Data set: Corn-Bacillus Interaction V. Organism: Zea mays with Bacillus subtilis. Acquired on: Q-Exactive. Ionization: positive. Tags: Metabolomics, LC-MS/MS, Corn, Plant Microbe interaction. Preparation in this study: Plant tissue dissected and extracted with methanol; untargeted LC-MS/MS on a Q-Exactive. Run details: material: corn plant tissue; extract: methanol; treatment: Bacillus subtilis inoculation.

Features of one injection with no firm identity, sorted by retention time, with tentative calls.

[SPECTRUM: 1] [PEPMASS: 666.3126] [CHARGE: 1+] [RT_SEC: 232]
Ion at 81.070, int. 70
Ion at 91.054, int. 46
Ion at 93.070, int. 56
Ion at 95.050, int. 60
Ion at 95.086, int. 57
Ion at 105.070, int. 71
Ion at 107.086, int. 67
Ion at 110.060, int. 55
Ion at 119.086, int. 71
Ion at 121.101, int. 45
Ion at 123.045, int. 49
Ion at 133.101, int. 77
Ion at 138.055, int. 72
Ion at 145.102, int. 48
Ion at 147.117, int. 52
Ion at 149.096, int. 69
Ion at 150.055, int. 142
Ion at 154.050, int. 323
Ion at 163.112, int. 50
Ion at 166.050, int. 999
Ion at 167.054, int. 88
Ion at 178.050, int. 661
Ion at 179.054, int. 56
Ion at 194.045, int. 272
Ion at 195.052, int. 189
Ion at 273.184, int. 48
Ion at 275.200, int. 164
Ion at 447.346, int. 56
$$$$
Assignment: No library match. Formula candidates: C33H48NO13+ (93% of fragment height). By mass alone: 147.117 C11H15+, 119.086 C9H11+, 107.086 C8H11+, 105.070 C8H9+, 95.086 C7H11+, 95.050 C6H7O+, 93.070 C7H9+, 81.070 C6H9+.

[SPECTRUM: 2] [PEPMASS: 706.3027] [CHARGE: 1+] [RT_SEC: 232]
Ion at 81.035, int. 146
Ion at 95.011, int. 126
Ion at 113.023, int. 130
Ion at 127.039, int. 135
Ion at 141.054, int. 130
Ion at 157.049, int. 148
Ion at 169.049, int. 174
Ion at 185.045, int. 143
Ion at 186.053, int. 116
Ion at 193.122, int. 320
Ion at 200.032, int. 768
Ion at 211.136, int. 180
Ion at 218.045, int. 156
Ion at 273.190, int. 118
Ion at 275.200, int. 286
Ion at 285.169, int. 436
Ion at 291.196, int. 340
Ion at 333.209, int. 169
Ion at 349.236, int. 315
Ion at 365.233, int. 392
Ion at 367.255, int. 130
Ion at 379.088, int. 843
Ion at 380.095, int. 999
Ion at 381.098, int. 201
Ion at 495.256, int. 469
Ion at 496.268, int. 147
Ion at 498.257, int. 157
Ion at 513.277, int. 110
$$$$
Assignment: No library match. Formula candidates: C39H45FNO10+ (100% of fragment height). The first would be C39H44FNO10 as [M+H]+. Under C39H45FNO10+: fragment formulas: 380.095 C21H15FNO5+, 349.236 C21H33O4+.

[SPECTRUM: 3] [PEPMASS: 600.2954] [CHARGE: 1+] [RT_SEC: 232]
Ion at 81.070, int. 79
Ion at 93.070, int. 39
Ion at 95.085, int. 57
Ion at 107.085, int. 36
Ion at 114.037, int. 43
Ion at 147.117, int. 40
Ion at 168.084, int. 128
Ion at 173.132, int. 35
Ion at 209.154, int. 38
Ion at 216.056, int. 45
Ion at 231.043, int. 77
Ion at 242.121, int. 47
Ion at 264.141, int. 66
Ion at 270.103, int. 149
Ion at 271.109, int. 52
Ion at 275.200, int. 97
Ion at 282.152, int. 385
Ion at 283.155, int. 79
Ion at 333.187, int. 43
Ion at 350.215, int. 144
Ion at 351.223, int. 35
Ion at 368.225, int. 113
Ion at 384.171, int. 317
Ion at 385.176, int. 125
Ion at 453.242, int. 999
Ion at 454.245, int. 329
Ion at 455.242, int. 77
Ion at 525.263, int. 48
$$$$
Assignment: Best ion formula, uncertain: C28H46N3O9S+. This ion alone may not settle the call.

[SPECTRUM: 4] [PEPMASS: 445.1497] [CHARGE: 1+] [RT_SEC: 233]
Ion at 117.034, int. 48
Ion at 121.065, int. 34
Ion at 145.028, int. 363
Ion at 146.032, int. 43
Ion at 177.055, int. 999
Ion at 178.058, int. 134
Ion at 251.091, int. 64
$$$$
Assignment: Peaks explained: 251.091 C13H15O5+, 177.055 C10H9O3+, 145.028 C9H5O2+. Tentatively Diferuloyl glycerol, COc1cc(C=CC(=O)OCC(O)COC(=O)C=Cc2ccc(O)c(OC)c2)ccc1O (C23H24O9, [M+H]+). Likely class: Cinnamic acids and derivatives.
Chance of each structure for C23H24O9 [M+H]+: Diferuloyl glycerol, COc1cc(C=CC(=O)OCC(O)COC(=O)C=Cc2ccc(O)c(OC)c2)ccc1O, p=61% | 1,2-diferuloyl-glycerol, COc1cc(C=CC(=O)OCC(CO)OC(=O)C=Cc2ccc(O)c(OC)c2)ccc1O, p=26% | something else, p=13%

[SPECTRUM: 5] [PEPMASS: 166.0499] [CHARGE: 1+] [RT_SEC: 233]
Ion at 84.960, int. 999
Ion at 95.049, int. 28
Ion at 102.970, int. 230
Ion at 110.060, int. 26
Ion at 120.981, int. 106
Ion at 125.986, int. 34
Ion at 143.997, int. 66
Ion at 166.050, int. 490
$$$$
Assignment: Probably not a sample metabolite as such: calcium adduct ion, CaC2H12N3O3+.

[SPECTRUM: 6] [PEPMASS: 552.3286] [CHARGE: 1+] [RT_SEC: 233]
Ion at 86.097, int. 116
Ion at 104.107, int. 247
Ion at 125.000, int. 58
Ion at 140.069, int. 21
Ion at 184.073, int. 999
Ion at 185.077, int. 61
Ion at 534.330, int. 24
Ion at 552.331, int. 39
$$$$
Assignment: Fragment formulas: 184.073 C5H15NO4P+, 104.107 C5H14NO+, 86.097 C5H12N+. Tentatively the lipid LPC 18:2;O2 (C26H50NO9P, [M+H]+).

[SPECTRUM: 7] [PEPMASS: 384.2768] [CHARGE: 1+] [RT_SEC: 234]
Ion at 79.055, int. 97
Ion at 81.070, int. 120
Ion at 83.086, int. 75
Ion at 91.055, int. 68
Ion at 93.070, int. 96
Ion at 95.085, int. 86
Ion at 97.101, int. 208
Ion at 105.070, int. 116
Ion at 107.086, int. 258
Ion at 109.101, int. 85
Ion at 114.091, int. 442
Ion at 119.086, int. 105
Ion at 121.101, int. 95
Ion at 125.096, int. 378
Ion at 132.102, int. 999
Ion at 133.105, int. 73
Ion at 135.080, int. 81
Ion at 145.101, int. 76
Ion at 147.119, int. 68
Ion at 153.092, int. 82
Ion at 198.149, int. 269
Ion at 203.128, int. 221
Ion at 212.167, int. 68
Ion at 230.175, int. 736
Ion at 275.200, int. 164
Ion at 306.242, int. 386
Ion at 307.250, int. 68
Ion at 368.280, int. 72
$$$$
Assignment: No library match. Formula candidates: C21H38NO5+ (100% of fragment height). By mass alone: 119.086 C9H11+, 107.086 C8H11+, 105.070 C8H9+, 97.101 C7H13+, 95.085 C7H11+, 93.070 C7H9+, 81.070 C6H9+, 79.055 C6H7+.

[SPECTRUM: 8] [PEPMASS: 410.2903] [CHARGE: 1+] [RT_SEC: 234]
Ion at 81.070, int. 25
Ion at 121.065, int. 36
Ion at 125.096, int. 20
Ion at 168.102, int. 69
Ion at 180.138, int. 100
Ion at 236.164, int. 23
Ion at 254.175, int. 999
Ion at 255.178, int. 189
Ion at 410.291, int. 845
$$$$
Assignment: Best ion formula, uncertain: C23H40NO5+. This scan alone may not settle the call.

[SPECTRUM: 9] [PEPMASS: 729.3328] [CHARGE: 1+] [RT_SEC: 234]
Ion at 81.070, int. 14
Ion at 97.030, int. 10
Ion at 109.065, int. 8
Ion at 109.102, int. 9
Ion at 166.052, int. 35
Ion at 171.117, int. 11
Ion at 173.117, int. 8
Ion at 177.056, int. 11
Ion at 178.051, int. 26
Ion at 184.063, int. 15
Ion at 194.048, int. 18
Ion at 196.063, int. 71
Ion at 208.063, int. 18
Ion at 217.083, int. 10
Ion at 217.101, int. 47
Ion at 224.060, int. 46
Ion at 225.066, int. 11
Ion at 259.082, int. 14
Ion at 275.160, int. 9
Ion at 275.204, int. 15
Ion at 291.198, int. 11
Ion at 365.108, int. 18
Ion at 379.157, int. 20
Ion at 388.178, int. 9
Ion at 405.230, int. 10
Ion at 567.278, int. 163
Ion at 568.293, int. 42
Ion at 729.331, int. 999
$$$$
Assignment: Ion C33H54NaO16+, likely [M+Na]+ of C33H54O16; structure open. This scan alone may not settle the call.

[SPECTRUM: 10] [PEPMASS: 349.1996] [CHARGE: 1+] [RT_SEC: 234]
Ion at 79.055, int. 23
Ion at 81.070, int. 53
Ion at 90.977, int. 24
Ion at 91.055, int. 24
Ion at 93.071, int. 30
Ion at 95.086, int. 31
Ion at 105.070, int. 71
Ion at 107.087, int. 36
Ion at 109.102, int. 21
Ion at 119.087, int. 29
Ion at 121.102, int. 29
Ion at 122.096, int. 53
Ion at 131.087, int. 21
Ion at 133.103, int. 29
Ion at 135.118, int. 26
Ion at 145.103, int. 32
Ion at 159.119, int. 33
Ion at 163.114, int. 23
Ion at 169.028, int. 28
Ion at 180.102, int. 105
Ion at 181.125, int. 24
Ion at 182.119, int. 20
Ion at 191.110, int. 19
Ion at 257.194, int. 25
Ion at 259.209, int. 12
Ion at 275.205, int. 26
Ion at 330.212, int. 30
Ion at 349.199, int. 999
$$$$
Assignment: Best ion formula, uncertain: C20H29O5+. This scan alone may not settle the call.

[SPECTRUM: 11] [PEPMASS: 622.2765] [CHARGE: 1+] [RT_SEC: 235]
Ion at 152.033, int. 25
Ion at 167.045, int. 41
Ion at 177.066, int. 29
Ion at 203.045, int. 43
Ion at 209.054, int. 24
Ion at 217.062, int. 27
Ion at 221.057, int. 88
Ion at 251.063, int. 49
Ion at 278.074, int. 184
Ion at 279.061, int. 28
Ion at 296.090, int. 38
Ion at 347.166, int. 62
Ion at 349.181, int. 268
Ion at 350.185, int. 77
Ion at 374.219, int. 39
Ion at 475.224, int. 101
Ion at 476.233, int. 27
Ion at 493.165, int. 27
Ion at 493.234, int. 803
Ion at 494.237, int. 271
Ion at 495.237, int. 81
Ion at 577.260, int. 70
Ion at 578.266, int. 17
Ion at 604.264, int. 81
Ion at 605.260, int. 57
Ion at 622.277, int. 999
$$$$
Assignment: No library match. Formula candidates: C33H40N3O9+ (92% of fragment height). Mass differences fit H2O to 604.264, C5H7NO3 to 493.234.

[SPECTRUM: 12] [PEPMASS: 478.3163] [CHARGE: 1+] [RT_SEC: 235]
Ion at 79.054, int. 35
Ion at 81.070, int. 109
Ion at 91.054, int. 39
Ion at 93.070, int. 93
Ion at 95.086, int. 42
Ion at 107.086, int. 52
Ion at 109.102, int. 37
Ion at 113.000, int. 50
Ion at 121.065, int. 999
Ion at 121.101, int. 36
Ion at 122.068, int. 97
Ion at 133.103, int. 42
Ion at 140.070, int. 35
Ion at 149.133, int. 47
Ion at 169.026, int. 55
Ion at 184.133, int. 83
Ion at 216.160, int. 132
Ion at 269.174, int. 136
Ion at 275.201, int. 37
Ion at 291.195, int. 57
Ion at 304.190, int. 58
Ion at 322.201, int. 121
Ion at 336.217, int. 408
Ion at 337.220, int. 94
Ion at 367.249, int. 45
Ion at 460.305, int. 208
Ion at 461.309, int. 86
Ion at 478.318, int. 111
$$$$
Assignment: Ion C27H44NO6+, likely [M+H]+ of C27H43NO6; structure open. This scan alone may not settle the call.

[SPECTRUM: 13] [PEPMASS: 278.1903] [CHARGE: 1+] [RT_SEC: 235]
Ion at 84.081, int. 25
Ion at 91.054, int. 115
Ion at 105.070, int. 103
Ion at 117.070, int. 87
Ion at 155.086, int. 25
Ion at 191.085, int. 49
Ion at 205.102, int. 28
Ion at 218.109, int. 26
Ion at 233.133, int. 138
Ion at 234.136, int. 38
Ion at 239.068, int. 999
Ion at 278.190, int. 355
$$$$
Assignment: Fragment formulas: 233.133 C18H17+, 117.070 C9H9+, 105.070 C8H9+, 91.054 C7H7+. Composition C20H24N+; not identified further. Some main peaks are unassigned, so the spectrum may be mixed.

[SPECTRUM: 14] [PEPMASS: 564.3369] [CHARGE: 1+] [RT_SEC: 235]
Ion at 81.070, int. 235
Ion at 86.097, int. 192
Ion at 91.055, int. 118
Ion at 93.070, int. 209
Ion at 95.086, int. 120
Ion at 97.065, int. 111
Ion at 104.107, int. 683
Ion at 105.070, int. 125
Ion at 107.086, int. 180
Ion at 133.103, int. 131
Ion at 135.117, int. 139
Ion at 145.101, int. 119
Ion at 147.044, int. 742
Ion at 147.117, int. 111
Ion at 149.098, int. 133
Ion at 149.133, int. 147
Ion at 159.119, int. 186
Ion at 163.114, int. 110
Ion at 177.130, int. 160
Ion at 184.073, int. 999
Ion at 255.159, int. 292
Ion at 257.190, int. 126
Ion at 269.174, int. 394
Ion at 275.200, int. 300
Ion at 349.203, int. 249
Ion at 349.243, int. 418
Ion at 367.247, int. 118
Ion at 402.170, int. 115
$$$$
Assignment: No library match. Formula candidates: C31H50NO6S+ (89% of fragment height). By mass alone: 149.133 C11H17+, 135.117 C10H15+, 107.086 C8H11+, 105.070 C8H9+, 104.107 C5H14NO+, 93.070 C7H9+, 86.097 C5H12N+, 81.070 C6H9+. Commonly read as 104.107 (choline), though other structures fit.

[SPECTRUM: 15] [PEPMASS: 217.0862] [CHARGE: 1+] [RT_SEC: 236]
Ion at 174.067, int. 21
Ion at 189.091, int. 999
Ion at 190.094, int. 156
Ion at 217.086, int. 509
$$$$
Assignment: Best ion formula, uncertain: C13H13O3+.

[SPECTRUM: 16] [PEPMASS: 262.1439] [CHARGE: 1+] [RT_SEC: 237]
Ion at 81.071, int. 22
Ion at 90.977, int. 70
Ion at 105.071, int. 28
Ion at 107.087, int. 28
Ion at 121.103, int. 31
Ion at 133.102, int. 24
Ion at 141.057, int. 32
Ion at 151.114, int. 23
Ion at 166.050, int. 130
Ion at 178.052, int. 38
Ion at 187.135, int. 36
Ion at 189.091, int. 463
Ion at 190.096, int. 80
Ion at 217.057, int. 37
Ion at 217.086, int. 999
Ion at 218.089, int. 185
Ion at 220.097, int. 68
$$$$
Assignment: Ion C15H20NO3+, likely [M+H]+ of C15H19NO3; structure open.
Chance of each structure for C15H19NO3 [M+H]+: CCc1c(C)c2ccc(O)c(CN(C)C)c2oc1=O, p=19% | Cc1c(C)c2cc(CN(C)C)c(O)c(C)c2oc1=O, p=13% | CCc1cc(=O)oc2cc(C)c(CN(C)C)c(O)c12, p=4% | CCc1cc(=O)oc2c(C)c(O)c(CN(C)C)cc12, p=3% | something else, p=61%

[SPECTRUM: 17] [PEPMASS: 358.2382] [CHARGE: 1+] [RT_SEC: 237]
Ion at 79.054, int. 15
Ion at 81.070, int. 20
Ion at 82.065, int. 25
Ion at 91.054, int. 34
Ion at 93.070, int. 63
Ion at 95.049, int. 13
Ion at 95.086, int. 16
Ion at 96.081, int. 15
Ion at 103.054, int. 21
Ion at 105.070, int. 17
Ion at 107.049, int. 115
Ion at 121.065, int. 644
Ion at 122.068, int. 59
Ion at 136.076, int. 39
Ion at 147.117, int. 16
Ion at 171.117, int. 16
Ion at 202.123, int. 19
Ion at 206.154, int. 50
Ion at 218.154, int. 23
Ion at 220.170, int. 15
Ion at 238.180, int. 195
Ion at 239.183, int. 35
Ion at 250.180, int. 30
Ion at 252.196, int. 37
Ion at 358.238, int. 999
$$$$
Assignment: Assigned ions: 238.180 C14H24NO2+, 206.154 C13H20NO+, 136.076 C8H10NO+, 121.065 C8H9O+, 107.049 C7H7O+, 93.070 C7H9+. Best ion formula, uncertain: C22H32NO3+.

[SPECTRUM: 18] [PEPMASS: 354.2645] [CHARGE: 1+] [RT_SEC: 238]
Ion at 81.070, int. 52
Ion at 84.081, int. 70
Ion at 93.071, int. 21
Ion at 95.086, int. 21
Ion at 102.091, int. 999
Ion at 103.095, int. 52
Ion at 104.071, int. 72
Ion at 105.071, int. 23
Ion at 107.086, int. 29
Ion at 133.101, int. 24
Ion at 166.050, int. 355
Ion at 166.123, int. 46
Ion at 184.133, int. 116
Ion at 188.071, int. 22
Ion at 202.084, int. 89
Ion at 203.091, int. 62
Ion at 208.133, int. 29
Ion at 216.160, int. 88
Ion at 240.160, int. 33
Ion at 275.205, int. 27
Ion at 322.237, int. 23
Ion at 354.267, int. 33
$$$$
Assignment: Best ion formula, uncertain: C20H36NO4+. This spectrum alone may not be enough to confirm it.

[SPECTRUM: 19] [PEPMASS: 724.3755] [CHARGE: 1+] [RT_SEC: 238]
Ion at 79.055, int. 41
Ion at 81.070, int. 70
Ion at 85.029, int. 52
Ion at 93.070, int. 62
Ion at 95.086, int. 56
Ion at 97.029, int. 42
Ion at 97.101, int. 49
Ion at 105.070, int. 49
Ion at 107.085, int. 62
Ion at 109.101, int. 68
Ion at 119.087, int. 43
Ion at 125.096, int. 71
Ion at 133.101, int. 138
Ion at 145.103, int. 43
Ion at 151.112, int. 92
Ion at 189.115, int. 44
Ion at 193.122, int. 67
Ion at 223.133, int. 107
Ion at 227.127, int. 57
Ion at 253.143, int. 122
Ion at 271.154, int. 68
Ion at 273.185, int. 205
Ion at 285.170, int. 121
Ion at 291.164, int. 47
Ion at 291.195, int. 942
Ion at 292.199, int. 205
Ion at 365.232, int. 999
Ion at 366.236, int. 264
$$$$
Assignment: Best ion formula, uncertain: C33H58NO16+. This ion alone may not settle the call.
